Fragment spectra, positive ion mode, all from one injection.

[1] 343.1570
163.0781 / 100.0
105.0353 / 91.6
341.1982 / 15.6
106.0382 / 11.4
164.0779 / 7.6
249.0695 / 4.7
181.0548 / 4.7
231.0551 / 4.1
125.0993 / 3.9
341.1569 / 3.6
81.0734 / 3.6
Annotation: The ion is C20H23O5+. A better scan would help confirm this. Much of the strong signal is not assigned to this ion. RT 3.0 min.

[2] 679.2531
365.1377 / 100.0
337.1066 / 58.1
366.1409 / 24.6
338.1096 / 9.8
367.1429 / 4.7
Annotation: Candidate ion formulas, none certain: C40H39O10+ (100% of fragment height). RT 1.2 min.

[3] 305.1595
305.1593 / 100.0 <precursor>
137.0612 / 17.8 <C8H9O2+ loss of C4H17NaO5>
105.0341 / 1.6 <C7H5O+>
Annotation: Likely Hexaethylene glycol, OCCOCCOCCOCCOCCOCCO (C12H26O7, [M+Na]+). This ion alone may not settle the call. RT 2.0 min.

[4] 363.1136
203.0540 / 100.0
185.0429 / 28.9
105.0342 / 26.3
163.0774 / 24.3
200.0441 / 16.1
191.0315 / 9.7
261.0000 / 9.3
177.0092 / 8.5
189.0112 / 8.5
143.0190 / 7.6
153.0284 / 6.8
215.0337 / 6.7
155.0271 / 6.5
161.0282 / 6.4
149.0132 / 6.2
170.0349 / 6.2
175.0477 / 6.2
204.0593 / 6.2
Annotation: Candidate ion formulas, none certain: C16H19N4O4S+ (100% of fragment height). RT 0.3 min.

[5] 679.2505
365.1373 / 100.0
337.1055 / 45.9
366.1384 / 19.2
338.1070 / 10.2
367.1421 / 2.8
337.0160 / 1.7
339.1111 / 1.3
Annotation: Candidate ion formulas, none certain: C29H43O18+ (100% of fragment height). RT 0.1 min.

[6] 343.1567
163.0768 / 100.0 <C10H11O2+ loss of C10H12O3>
105.0349 / 90.2 <C7H5O+>
164.0825 / 14.8
106.0387 / 6.6
219.0553 / 5.3
Annotation: Tentatively Di(propylene glycol) dibenzoate, CC(COCC(C)OC(=O)c1ccccc1)OC(=O)c1ccccc1 (C20H22O5, [M+H]+). RT 2.8 min.
Ranked candidates for C20H22O5 [M+H]+: Di(propylene glycol) dibenzoate, CC(COCC(C)OC(=O)c1ccccc1)OC(=O)c1ccccc1 (61%); 2-(2-benzoyloxypropoxy)propyl benzoate, CC(COC(=O)c1ccccc1)OCC(C)OC(=O)c1ccccc1 (11%); 3-(3-benzoyloxypropoxy)propyl benzoate, O=C(OCCCOCCCOC(=O)c1ccccc1)c1ccccc1 (10%); 2-(1-benzoyloxypropan-2-yloxy)propyl benzoate, CC(COC(=O)c1ccccc1)OC(C)COC(=O)c1ccccc1 (9%); something else (9%)

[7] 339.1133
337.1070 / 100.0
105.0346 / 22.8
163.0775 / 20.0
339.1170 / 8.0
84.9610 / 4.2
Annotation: Tentatively Diethylene glycol dibenzoate, O=C(OCCOCCOC(=O)c1ccccc1)c1ccccc1 (C18H18O5, [M+Na]+). The selected precursor is its M+2 isotope peak. RT 1.8 min.

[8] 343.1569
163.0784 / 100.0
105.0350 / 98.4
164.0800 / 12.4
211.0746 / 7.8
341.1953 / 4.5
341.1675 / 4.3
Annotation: The ion is C20H23O5+. A better scan would help confirm this. Much of the strong signal is not assigned to this ion. RT 2.8 min.

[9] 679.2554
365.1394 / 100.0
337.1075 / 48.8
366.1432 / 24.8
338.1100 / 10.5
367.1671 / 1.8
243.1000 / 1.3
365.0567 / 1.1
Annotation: Candidate ion formulas, none certain: C33H43O15+ (100% of fragment height); C40H39O10+ (100% of fragment height). RT 2.9 min.

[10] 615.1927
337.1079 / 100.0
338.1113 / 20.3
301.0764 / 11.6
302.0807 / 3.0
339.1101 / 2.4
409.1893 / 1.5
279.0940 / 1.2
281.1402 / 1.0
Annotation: Candidate ion formulas, none certain: C27H35O16+ (95% of fragment height). Top candidate: [M+H]+ of C27H34O16. Under C27H35O16+: main product ions: 337.1079 C20H17O5+, 301.0764 C9H17O11+. RT 2.7 min.

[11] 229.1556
229.1555 / 100.0 <precursor>
142.0876 / 95.6 <C7H12NO2+ loss of C4H9NO>
149.0617 / 21.0
105.0347 / 10.1 <C7H5O+ loss of C4H16N2O2>
215.0244 / 8.3
158.9864 / 6.7
143.0906 / 6.3
116.0791 / 6.2
145.0246 / 6.0
175.0387 / 6.0
163.0237 / 5.9
197.0125 / 5.4
Annotation: The ion is C11H21N2O3+. A better scan would help confirm this. RT 0.3 min.
Ranked candidates: Tmap, CC(C(=O)N1CCCC1C(=O)[O-])[N+](C)(C)C as [M]+ (30%); C[N+](C)(C)CCC(=O)N1CCCC1C(=O)O as [M]+ (in silico) (3%); something else (67%)

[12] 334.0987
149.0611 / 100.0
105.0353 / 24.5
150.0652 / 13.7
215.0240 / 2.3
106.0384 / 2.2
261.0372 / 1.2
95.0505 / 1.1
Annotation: No confident match or formula. RT 2.1 min.

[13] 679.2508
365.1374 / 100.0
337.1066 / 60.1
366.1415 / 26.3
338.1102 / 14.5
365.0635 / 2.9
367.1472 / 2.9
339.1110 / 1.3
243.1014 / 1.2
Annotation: Candidate ion formulas, none certain: C40H39O10+ (100% of fragment height). RT 1.8 min.

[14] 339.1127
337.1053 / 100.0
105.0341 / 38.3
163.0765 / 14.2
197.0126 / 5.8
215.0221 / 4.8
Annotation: Tentatively Diethylene glycol dibenzoate, O=C(OCCOCCOC(=O)c1ccccc1)c1ccccc1 (C18H18O5, [M+Na]+). The selected precursor is its M+2 isotope peak. RT 1.4 min.

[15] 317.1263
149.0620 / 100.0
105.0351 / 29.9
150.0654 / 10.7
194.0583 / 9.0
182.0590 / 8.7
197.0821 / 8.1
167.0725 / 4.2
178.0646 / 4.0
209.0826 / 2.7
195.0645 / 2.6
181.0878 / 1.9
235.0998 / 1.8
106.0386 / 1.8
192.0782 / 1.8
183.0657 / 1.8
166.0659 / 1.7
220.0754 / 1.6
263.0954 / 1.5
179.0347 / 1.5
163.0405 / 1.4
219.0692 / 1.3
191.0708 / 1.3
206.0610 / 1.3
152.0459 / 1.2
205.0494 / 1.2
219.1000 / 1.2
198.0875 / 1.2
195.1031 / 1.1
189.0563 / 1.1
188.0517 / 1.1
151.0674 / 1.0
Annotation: Ion C14H21O8+, likely [M+H]+ of C14H20O8; structure open. Much of the strong signal is not assigned to this ion. RT 2.5 min.

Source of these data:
Source: Homo sapiens
Mass spectrometer: maXis
Preparation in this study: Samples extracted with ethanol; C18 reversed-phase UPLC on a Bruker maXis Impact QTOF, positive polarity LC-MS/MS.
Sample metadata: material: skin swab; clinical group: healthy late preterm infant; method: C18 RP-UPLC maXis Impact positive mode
